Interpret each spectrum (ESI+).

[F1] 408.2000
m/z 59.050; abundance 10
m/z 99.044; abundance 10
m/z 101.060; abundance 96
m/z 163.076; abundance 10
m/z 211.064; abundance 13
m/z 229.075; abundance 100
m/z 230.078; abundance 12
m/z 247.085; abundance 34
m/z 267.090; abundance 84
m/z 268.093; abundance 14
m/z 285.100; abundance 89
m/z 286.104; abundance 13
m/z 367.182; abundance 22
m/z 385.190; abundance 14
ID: Fragments with one fitting formula: 59.050 C3H7O+. Elutes at 3.2 min.

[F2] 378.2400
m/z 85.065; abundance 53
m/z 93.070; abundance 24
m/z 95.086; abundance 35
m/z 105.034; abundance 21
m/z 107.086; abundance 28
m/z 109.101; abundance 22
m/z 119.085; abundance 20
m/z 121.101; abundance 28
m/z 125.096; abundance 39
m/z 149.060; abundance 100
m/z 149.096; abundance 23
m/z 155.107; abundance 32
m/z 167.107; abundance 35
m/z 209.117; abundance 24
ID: Fragments with one fitting formula: 121.101 C9H13+, 119.085 C9H11+, 109.101 C8H13+, 107.086 C8H11+, 95.086 C7H11+, 93.070 C7H9+. Candidate ion formulas, none certain: C18H37NO5P+ (score 0.22, explains 100%). Elutes at 3.2 min.

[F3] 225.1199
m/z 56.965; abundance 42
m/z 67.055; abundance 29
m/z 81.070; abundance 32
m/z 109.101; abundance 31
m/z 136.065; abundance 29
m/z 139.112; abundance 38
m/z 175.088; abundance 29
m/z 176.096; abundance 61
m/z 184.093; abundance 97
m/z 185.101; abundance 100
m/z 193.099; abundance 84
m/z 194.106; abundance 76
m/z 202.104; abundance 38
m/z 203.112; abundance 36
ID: Fragments with one fitting formula: 81.070 C6H9+, 67.055 C5H7+. Elutes at 3.2 min.

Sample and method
Organism or sample type: Homo sapiens
Acquired on: Q Exactive
Method: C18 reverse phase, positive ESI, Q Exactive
Time: day 3
Extract: ethanol-water (9:1)
Material: arm skin swab
Tags: SEED, untargeted metabolomics, fecal
